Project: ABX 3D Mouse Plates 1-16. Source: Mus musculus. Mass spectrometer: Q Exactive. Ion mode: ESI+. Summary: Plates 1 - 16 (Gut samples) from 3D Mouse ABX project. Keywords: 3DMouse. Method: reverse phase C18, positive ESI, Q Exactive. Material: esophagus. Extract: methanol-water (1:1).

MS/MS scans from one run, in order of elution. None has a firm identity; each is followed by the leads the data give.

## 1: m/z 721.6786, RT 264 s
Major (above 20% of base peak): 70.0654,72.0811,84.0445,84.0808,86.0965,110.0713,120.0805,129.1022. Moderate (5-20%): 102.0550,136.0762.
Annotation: Fragments with one fitting formula: 136.0762 C8H10NO+, 129.1022 C6H13N2O+, 120.0805 C8H10N+, 110.0713 C5H8N3+, 102.0550 C4H8NO2+, 86.0965 C5H12N+, 84.0808 C5H10N+, 84.0445 C4H6NO+, 72.0811 C4H10N+, 70.0654 C4H8N+. Commonly read as 120.0805 (phenylalanine immonium), 110.0713 (histidine immonium), 86.0965 (leucine or isoleucine immonium), though other structures fit. No formula scored well. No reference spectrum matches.

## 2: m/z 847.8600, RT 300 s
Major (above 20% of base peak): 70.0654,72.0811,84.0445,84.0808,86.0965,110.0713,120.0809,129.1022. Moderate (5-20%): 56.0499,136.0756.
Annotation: Fragments with one fitting formula: 136.0756 C8H10NO+, 129.1022 C6H13N2O+, 120.0809 C8H10N+, 110.0713 C5H8N3+, 86.0965 C5H12N+, 84.0808 C5H10N+, 84.0445 C4H6NO+, 72.0811 C4H10N+, 70.0654 C4H8N+, 56.0499 C3H6N+. Commonly read as 120.0809 (phenylalanine immonium), 110.0713 (histidine immonium), 86.0965 (leucine or isoleucine immonium), though other structures fit. No formula scored well. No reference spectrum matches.

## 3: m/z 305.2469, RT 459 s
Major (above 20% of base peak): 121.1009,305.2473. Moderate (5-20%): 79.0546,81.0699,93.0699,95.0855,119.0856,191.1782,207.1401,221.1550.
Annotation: Tentatively the lipid FA 20:4 (C20H32O2, [M+H]+).
Annotated peaks: m/z 79.0546 C6H7+ | m/z 81.0699 C6H9+ | m/z 93.0699 C7H9+ | m/z 95.0855 C7H11+ | m/z 119.0856 C9H11+ | m/z 121.1009 C9H13+ | m/z 305.2473 C20H33O2+ precursor
